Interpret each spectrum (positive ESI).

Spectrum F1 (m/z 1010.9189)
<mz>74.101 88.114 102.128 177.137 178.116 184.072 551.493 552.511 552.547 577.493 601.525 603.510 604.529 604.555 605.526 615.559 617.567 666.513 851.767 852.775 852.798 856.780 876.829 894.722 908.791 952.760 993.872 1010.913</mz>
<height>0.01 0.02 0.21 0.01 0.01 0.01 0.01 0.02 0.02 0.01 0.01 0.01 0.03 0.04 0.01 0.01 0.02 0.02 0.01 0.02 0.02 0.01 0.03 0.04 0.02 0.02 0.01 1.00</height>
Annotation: Ion formula probably C65H120NO6+. This scan alone may not settle the call. (p = 0.73). tR 633 s.
Assigned peaks: 604.529 C38H70NO4+; 604.555 C43H72O+•; 617.567 C37H77O6+; 852.775 C56H102NO4+ (C9H18O2 lost); 852.798 C53H106NO6+ (C12H14 lost); 1010.913 precursor

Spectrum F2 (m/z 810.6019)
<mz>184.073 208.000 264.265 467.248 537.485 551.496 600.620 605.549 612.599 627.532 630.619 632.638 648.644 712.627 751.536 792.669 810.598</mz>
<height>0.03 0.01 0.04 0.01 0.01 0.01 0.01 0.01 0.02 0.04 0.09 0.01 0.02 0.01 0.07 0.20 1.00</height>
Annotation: Ion formula probably C46H85NO8P+. The call may need more than this one scan. tR 667 s.

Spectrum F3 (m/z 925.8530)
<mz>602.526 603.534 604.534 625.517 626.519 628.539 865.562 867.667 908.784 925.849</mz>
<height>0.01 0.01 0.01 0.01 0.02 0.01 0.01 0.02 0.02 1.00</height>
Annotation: Composition C59H114NaO5+; not identified further. This ion alone may not settle the call. tR 707 s.

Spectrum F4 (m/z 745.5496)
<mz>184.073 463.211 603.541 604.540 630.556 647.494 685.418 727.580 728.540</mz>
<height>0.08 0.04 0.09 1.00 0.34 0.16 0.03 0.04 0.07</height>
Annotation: Tentative formulas, best first: C40H78N2O8P+ (80% of fragment height). tR 715 s.

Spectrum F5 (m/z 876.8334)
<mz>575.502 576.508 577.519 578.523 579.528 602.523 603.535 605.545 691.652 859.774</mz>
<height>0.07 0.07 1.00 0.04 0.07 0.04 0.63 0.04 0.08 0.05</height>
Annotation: Ion C56H110NO5+, likely [M+NH4]+ of C56H106O5; structure open. Likely class: Glycerolipids. (p = 0.90). tR 720 s.
Assigned peaks: 577.519 C37H69O4+; 691.652 C45H87O4+ (C11H23NO lost)

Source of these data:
Source: Mus musculus
Treatment: high-fat diet, diet reversed to control
Material: sciatic nerve
Time: 24 weeks of age
Strain: C57BL/6
Study: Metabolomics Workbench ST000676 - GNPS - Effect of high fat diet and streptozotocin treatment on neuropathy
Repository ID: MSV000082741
